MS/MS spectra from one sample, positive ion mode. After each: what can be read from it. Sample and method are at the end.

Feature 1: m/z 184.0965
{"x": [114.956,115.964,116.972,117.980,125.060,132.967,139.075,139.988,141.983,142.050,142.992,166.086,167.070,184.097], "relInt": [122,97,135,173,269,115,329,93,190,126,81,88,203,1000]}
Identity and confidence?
Composition C9H14NO3+; not identified further. Retention 11.9 min.

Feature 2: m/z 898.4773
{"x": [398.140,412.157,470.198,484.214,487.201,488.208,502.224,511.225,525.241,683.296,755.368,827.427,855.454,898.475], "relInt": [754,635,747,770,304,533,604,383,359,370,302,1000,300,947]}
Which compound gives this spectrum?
No confident match or formula. Retention 11.9 min.

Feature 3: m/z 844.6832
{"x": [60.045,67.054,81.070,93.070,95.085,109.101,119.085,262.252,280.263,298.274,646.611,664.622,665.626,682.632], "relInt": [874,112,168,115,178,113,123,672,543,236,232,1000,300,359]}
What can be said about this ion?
A weak lead: HexCer 42:1;O4, C48H93NO10, [M+H]+. (p = 0.63). Retention 12.0 min.
Peak formulas, by exact mass: 60.045 = C2H6NO+; 67.054 = C5H7+; 81.070 = C6H9+; 93.070 = C7H9+; 95.085 = C7H11+; 109.101 = C8H13+; 119.085 = C9H11+; 262.252 = C18H32N+; 280.263 = C18H34NO+; 298.274 = C18H36NO2+; 646.611 = C42H80NO3+; 664.622 = C42H82NO4+; 682.632 = C42H84NO5+

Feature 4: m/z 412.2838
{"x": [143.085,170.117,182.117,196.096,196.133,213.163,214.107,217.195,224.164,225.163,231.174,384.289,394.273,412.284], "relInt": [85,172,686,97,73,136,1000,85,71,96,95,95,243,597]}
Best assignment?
Composition C26H38NO3+; not identified further. Class: Prenol lipids. (p = 0.99). Retention 12.0 min.
Peak formulas, by exact mass: 143.085 = C11H11+; 170.117 = C9H16NO2+; 182.117 = C10H16NO2+; 196.096 = C10H14NO3+; 196.133 = C11H18NO2+; 213.163 = C16H21+; 217.195 = C16H25+; 224.164 = C13H22NO2+; 225.163 = C17H21+; 231.174 = C16H23O+; 384.289 = C25H38NO2+ loss of CO; 394.273 = C26H36NO2+ loss of H2O; 412.284 = precursor

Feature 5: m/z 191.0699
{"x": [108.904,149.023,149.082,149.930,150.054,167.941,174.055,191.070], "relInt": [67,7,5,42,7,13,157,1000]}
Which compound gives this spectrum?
Tentative composition C11H11O3+. May be an in-source fragment. Retention 12.1 min.

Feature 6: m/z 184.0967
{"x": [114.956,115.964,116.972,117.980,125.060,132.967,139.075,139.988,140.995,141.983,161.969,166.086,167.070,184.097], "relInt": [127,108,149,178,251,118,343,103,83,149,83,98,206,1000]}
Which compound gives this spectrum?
Composition C9H14NO3+; not identified further. Retention 12.1 min.

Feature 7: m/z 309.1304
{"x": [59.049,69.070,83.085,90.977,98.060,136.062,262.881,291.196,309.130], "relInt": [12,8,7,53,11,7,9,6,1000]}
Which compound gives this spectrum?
Tentative composition C14H22NaO6+. A better scan would help confirm this. Retention 12.1 min.

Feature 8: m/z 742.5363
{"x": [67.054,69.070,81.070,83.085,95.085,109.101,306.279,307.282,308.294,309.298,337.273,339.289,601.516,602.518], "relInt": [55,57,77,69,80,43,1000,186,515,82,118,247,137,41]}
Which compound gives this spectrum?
[M+H]+ of C41H76NO8P; a weak lead is LNAPE 18:1/N-18:2, CCCCCC=CCC=CCCCCCCCC(=O)NCCOP(=O)(O)OCC(O)COC(=O)CCCCCCCC=CCCCCCCCC or something close to it. (p = 0.56). Retention 12.2 min.
Candidates for C41H76NO8P [M+H]+, with the chance of each: LNAPE 18:1/N-18:2, CCCCCC=CCC=CCCCCCCCC(=O)NCCOP(=O)(O)OCC(O)COC(=O)CCCCCCCC=CCCCCCCCC, p=56%; not listed, p=44%
Peak formulas, by exact mass: 67.054 = C5H7+; 69.070 = C5H9+; 81.070 = C6H9+; 83.085 = C6H11+; 95.085 = C7H11+; 109.101 = C8H13+; 306.279 = C20H36NO+; 308.294 = C20H38NO+; 337.273 = C21H37O3+; 339.289 = C21H39O3+; 601.516 = C39H69O4+

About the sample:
Organism or sample type: Alternaria
Instrument: Q Exactive
Study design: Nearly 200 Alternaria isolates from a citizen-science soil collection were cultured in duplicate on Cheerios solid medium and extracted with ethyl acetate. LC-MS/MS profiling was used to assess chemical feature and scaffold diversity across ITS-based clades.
Time: 3 weeks
Material: fungal culture extract
Extract: ethyl acetate
Method: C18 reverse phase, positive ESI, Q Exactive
Title: Chemical and Genetic Fungal Diversity
Repository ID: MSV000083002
